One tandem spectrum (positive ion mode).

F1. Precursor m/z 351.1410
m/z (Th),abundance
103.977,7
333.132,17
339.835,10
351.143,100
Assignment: Best ion formula, uncertain: C16H24NaO7+. Elutes at 67 s.

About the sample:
Sample origin: Homo sapiens
MS platform: Q Exactive
Treatment: bacteriophage therapy with antibiotics
Material: saliva swab
Method: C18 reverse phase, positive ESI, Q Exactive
Time: day 26
Clinical group: Staphylococcus aureus device infection
Extract: methanol-water (4:1)
Study: Bacteriophage
MassIVE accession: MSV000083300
